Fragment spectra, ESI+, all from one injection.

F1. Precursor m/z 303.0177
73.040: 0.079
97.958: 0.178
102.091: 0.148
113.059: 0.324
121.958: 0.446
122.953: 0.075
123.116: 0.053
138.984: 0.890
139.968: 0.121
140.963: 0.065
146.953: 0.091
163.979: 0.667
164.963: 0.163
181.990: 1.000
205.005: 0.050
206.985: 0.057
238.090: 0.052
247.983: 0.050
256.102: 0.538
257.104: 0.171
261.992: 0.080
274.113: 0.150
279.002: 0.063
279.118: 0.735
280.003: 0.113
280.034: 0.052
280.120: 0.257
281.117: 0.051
Low-mass fragments fit 113.059 C6H9O2+, 102.091 C5H12NO+, 73.040 C2H5N2O+. Retention 18 s.

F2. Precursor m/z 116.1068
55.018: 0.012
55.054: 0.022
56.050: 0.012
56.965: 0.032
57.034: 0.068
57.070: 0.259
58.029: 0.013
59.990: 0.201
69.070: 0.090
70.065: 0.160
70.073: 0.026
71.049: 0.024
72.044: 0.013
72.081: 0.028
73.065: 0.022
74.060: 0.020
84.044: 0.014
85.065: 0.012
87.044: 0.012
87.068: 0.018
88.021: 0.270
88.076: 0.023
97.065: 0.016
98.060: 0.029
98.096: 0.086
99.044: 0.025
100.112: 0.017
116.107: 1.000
The ion is C6H14NO+. Estimated probability 1.00. Retention 55 s.
Peaks:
- 116.107 = C6H14NO+ (precursor)
- 98.096 = C6H12N+
- 88.076 = C4H10NO+
- 85.065 = C5H9O+
- 74.060 = C3H8NO+
- 73.065 = C4H9O+
- 72.081 = C4H10N+
- 72.044 = C3H6NO+
- 71.049 = C4H7O+
- 70.065 = C4H8N+
- 69.070 = C5H9+
- 58.029 = C2H4NO+
- 57.070 = C4H9+
- 57.034 = C3H5O+
- 56.050 = C3H6N+
- 55.054 = C4H7+
- 55.018 = C3H3O+

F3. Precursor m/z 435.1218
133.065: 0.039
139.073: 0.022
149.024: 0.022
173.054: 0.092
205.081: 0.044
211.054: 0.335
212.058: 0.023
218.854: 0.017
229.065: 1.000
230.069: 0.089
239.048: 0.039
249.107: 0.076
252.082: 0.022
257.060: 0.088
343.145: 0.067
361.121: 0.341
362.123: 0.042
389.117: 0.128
Mass differences fit CH2O2 to 389.117, C2H2O3 to 361.121. Retention 137 s.

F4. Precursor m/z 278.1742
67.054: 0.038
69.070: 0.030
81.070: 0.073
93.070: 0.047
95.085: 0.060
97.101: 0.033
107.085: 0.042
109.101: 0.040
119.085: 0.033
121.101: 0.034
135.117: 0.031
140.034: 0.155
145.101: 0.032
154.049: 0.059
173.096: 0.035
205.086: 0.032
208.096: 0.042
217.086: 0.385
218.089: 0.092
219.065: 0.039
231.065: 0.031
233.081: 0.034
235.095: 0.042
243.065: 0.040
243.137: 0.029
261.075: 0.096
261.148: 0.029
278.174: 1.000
Likely formula C16H23NO3 ([M+H]+, ion C16H24NO3+). Retention 262 s.

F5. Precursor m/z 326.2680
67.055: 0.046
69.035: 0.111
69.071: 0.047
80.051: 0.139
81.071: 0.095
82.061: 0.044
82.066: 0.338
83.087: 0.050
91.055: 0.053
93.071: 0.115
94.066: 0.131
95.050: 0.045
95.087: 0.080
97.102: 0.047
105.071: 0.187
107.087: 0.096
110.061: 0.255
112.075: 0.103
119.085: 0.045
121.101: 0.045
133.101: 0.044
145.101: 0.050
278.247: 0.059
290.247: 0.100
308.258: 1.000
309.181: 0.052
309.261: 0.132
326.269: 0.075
Tentative composition C19H36NO3+. Another ion of the same compound would help confirm this. Retention 329 s.

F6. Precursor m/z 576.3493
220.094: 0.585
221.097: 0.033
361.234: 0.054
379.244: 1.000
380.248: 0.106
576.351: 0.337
Tentative composition C30H51NNaO8+. Estimated probability 0.52. Retention 337 s.
Peaks:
- 576.351 = C30H51NNaO8+ (precursor)
- 379.244 = C20H36NaO5+
- 361.234 = C20H34NaO4+
- 220.094 = C10H15NNaO3+
Structure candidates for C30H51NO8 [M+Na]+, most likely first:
- CCC1OC(=O)CC(O)C(C)C(OC2OC(C)CC(N(C)C)C2O)C(C)CC(C)C(=O)C=CC2(C)OC2C1C 0.26
- something else 0.74

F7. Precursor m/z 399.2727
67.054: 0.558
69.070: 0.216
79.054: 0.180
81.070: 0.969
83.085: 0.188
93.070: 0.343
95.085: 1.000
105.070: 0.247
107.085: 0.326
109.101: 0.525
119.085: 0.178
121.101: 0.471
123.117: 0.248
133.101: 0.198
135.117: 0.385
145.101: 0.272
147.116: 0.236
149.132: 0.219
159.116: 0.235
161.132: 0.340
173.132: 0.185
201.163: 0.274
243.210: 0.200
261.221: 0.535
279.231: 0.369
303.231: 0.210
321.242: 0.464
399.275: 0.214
Likely formula C22H38O6 ([M+H]+, ion C22H39O6+). Estimated probability 0.74. Retention 357 s.
Peaks:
- 399.275 = C22H39O6+ (precursor)
- 321.242 = C20H33O3+
- 303.231 = C20H31O2+
- 279.231 = C18H31O2+
- 261.221 = C18H29O+
- 201.163 = C15H21+
- 173.132 = C13H17+
- 161.132 = C12H17+
- 159.116 = C12H15+
- 149.132 = C11H17+
- 147.116 = C11H15+
- 145.101 = C11H13+
- 135.117 = C10H15+
- 133.101 = C10H13+
- 123.117 = C9H15+
- 119.085 = C9H11+
- 109.101 = C8H13+
- 107.085 = C8H11+
- 105.070 = C8H9+
- 95.085 = C7H11+
- 93.070 = C7H9+
- 83.085 = C6H11+
- 81.070 = C6H9+
- 79.054 = C6H7+
- 69.070 = C5H9+
- 67.054 = C5H7+

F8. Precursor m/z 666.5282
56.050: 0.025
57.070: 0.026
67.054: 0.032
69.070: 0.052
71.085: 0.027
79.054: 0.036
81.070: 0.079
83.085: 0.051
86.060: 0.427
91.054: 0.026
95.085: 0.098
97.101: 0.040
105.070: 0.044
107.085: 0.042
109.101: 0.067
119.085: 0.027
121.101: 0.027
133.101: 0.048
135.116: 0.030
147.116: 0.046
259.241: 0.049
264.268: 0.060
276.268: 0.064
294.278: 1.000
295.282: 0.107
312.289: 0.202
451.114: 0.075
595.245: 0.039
Tentative composition C39H72NO7+. Estimated probability 0.69. Retention 366 s.
Peaks:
- 312.289 = C19H38NO2+
- 294.278 = C19H36NO+
- 276.268 = C19H34N+
- 264.268 = C18H34N+
- 259.241 = C19H31+
- 147.116 = C11H15+
- 133.101 = C10H13+
- 109.101 = C8H13+
- 107.085 = C8H11+
- 105.070 = C8H9+
- 95.085 = C7H11+
- 83.085 = C6H11+
- 81.070 = C6H9+
- 69.070 = C5H9+

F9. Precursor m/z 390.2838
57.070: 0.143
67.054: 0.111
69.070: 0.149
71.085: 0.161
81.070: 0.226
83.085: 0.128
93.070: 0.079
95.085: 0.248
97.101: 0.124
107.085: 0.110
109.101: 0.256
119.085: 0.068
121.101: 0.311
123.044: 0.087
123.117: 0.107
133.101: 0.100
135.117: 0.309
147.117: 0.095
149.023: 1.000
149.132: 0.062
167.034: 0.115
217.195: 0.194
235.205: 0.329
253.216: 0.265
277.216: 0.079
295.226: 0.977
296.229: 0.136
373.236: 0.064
Tentative composition C20H40NO6+. Another ion of the same compound would help confirm this. Estimated probability 0.80. Retention 392 s.
Peaks:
- 295.226 = C18H31O3+
- 277.216 = C18H29O2+
- 253.216 = C16H29O2+
- 167.034 = C8H7O4+
- 149.132 = C11H17+
- 149.023 = C8H5O3+
- 147.117 = C11H15+
- 135.117 = C10H15+
- 133.101 = C10H13+
- 123.117 = C9H15+
- 123.044 = C7H7O2+
- 119.085 = C9H11+
- 109.101 = C8H13+
- 107.085 = C8H11+
- 97.101 = C7H13+
- 95.085 = C7H11+
- 93.070 = C7H9+
- 83.085 = C6H11+
- 81.070 = C6H9+
- 71.085 = C5H11+
- 69.070 = C5H9+
- 67.054 = C5H7+
- 57.070 = C4H9+

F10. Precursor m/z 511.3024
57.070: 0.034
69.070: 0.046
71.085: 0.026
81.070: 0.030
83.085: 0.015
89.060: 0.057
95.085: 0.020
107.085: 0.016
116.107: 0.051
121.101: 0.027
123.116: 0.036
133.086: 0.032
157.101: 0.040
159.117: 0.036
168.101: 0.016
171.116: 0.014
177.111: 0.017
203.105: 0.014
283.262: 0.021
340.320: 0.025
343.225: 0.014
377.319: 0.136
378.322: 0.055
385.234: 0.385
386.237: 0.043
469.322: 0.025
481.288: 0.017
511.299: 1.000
Low-mass fragments fit 159.117 C12H15+, 157.101 C12H13+, 133.086 C6H13O3+, 123.116 C9H15+, 116.107 C6H14NO+, 95.085 C7H11+, 89.060 C4H9O2+, 81.070 C6H9+, 71.085 C5H11+, 69.070 C5H9+, 57.070 C4H9+. Retention 438 s.

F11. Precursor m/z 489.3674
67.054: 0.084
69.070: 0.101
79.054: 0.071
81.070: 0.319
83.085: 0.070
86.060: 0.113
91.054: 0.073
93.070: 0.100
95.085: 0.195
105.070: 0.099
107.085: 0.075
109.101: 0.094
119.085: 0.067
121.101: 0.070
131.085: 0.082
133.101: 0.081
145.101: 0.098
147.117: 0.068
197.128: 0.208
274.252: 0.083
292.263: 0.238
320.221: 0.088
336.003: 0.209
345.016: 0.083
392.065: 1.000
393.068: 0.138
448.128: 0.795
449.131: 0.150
Low-mass fragments fit 147.117 C11H15+, 145.101 C11H13+, 133.101 C10H13+, 131.085 C10H11+, 119.085 C9H11+, 109.101 C8H13+, 107.085 C8H11+, 105.070 C8H9+, 95.085 C7H11+, 93.070 C7H9+, 91.054 C7H7+, 86.060 C4H8NO+, 83.085 C6H11+, 81.070 C6H9+, 79.054 C6H7+, 69.070 C5H9+, 67.054 C5H7+. Retention 442 s.

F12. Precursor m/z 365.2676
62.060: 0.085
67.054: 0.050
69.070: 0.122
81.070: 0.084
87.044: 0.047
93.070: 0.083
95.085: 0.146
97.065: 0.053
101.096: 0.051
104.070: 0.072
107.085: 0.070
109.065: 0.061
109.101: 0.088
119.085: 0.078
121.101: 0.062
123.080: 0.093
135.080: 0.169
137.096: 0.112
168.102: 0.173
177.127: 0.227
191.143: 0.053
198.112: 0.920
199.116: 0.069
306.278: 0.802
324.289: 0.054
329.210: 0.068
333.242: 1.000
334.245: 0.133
Likely formula C22H36O4 ([M+H]+, ion C22H37O4+). Some main peaks are unassigned, so the spectrum may be mixed. Retention 482 s.

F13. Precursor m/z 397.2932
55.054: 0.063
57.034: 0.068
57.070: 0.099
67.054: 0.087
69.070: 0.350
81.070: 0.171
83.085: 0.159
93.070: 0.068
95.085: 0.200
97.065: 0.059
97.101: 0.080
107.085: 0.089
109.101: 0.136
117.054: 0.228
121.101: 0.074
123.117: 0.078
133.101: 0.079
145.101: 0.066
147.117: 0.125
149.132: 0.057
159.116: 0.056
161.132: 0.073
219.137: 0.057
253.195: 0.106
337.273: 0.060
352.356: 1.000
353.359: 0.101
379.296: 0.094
The ion is C23H41O5+. Estimated probability 0.99. Retention 496 s.
Peaks:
- 337.273 = C21H37O3+
- 161.132 = C12H17+
- 159.116 = C12H15+
- 149.132 = C11H17+
- 147.117 = C11H15+
- 145.101 = C11H13+
- 133.101 = C10H13+
- 123.117 = C9H15+
- 117.054 = C5H9O3+
- 109.101 = C8H13+
- 107.085 = C8H11+
- 97.101 = C7H13+
- 97.065 = C6H9O+
- 95.085 = C7H11+
- 93.070 = C7H9+
- 83.085 = C6H11+
- 81.070 = C6H9+
- 69.070 = C5H9+
- 67.054 = C5H7+
- 57.070 = C4H9+
- 57.034 = C3H5O+
- 55.054 = C4H7+

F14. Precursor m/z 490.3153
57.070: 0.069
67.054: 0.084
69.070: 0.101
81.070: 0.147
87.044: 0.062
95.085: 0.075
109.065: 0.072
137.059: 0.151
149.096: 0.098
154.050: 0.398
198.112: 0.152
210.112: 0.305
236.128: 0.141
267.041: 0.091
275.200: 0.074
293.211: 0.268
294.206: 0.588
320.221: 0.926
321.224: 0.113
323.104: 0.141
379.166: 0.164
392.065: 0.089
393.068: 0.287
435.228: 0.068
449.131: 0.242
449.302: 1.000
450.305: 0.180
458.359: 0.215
Tentative composition C28H44NO6+. Another ion of the same compound would help confirm this. Estimated probability 0.54. Retention 512 s.
Peaks:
- 320.221 = C19H30NO3+
- 294.206 = C17H28NO3+
- 293.211 = C18H29O3+
- 275.200 = C18H27O2+
- 236.128 = C13H18NO3+
- 210.112 = C11H16NO3+
- 198.112 = C10H16NO3+
- 154.050 = C7H8NO3+
- 149.096 = C10H13O+
- 137.059 = C8H9O2+
- 109.065 = C7H9O+
- 95.085 = C7H11+
- 87.044 = C4H7O2+
- 81.070 = C6H9+
- 69.070 = C5H9+
- 67.054 = C5H7+
- 57.070 = C4H9+

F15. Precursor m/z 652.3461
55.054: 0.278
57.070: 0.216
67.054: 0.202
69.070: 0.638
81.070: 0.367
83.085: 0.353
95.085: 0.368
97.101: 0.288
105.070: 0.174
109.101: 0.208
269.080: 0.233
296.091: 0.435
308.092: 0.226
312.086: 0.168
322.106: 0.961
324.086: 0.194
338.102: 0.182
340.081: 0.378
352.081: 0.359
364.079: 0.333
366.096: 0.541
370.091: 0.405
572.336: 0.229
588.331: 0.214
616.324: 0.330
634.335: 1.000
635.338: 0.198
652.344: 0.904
Likely formula C37H49NO9 ([M+H]+, ion C37H50NO9+). Estimated probability 0.75. Retention 523 s.
Peaks:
- 652.344 = C37H50NO9+ (precursor)
- 634.335 = C37H48NO8+
- 616.324 = C37H46NO7+
- 588.331 = C36H46NO6+
- 572.336 = C36H46NO5+
- 370.091 = C19H16NO7+
- 366.096 = C20H16NO6+
- 352.081 = C19H14NO6+
- 340.081 = C18H14NO6+
- 338.102 = C19H16NO5+
- 324.086 = C18H14NO5+
- 322.106 = C19H16NO4+
- 312.086 = C17H14NO5+
- 308.092 = C18H14NO4+
- 296.091 = C17H14NO4+
- 269.080 = C16H13O4+
- 109.101 = C8H13+
- 105.070 = C8H9+
- 97.101 = C7H13+
- 95.085 = C7H11+
- 83.085 = C6H11+
- 81.070 = C6H9+
- 69.070 = C5H9+
- 67.054 = C5H7+
- 57.070 = C4H9+
- 55.054 = C4H7+

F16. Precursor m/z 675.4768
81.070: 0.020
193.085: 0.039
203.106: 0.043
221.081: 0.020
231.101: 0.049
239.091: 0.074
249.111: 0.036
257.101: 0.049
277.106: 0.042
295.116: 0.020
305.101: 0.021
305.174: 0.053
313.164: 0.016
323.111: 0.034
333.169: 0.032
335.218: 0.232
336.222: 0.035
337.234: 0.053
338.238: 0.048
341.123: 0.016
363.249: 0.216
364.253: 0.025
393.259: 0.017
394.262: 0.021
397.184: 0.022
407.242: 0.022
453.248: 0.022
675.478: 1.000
Low-mass fragments fit 81.070 C6H9+. Retention 572 s.

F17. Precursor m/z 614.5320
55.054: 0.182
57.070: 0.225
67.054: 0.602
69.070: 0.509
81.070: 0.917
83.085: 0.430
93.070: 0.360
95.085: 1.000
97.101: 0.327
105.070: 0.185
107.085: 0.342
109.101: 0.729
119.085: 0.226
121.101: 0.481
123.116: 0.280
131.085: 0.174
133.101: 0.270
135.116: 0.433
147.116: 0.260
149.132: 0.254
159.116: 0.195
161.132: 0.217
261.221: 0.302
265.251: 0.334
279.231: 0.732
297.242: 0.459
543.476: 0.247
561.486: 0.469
Tentative composition C36H72NO6+. Another ion of the same compound would help confirm this. Estimated probability 0.73. Retention 579 s.
Peaks:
- 561.486 = C36H65O4+
- 543.476 = C36H63O3+
- 297.242 = C18H33O3+
- 279.231 = C18H31O2+
- 265.251 = C18H33O+
- 261.221 = C18H29O+
- 161.132 = C12H17+
- 159.116 = C12H15+
- 149.132 = C11H17+
- 147.116 = C11H15+
- 135.116 = C10H15+
- 133.101 = C10H13+
- 131.085 = C10H11+
- 123.116 = C9H15+
- 119.085 = C9H11+
- 109.101 = C8H13+
- 107.085 = C8H11+
- 105.070 = C8H9+
- 97.101 = C7H13+
- 95.085 = C7H11+
- 93.070 = C7H9+
- 83.085 = C6H11+
- 81.070 = C6H9+
- 69.070 = C5H9+
- 67.054 = C5H7+
- 57.070 = C4H9+
- 55.054 = C4H7+

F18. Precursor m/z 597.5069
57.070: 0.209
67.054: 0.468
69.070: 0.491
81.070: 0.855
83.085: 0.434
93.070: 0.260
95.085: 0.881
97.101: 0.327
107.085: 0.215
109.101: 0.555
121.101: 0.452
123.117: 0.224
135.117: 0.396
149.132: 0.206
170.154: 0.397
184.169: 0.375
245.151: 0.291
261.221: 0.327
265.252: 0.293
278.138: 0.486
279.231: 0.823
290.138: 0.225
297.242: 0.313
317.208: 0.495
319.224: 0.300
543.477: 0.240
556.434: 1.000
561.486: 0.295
Mass differences fit 2 H2O to 561.486. Low-mass fragments fit 170.154 C10H20NO+, 149.132 C11H17+, 135.117 C10H15+, 123.117 C9H15+, 109.101 C8H13+, 107.085 C8H11+, 97.101 C7H13+, 95.085 C7H11+, 93.070 C7H9+, 83.085 C6H11+, 81.070 C6H9+, 69.070 C5H9+, 67.054 C5H7+, 57.070 C4H9+. Retention 579 s.

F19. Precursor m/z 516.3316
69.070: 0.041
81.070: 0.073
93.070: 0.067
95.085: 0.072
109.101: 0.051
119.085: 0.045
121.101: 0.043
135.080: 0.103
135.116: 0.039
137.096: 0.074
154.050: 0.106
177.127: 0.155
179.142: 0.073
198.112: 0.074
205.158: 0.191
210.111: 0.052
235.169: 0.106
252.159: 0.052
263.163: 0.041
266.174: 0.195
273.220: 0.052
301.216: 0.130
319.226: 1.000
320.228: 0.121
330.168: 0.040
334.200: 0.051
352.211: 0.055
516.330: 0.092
Likely formula C30H45NO6 ([M+H]+, ion C30H46NO6+). Estimated probability 0.75. Retention 595 s.
Peaks:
- 516.330 = C30H46NO6+ (precursor)
- 352.211 = C19H30NO5+
- 334.200 = C19H28NO4+
- 319.226 = C20H31O3+
- 301.216 = C20H29O2+
- 273.220 = C19H29O+
- 266.174 = C15H24NO3+
- 263.163 = C16H23O3+
- 252.159 = C14H22NO3+
- 235.169 = C15H23O2+
- 210.111 = C11H16NO3+
- 205.158 = C14H21O+
- 198.112 = C10H16NO3+
- 179.142 = C12H19O+
- 177.127 = C12H17O+
- 154.050 = C7H8NO3+
- 137.096 = C9H13O+
- 135.080 = C9H11O+
- 119.085 = C9H11+
- 109.101 = C8H13+
- 95.085 = C7H11+
- 93.070 = C7H9+
- 81.070 = C6H9+
- 69.070 = C5H9+

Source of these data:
Species: Alternaria
MS platform: Q Exactive
Study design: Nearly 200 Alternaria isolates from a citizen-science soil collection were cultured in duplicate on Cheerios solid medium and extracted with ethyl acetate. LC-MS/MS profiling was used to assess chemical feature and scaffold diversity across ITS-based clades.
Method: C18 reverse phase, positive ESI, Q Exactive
Material: fungal culture extract
Extract: ethyl acetate
Time: 3 weeks
Project: Chemical and Genetic Fungal Diversity
Tags: LCMS, ALTERNARIA
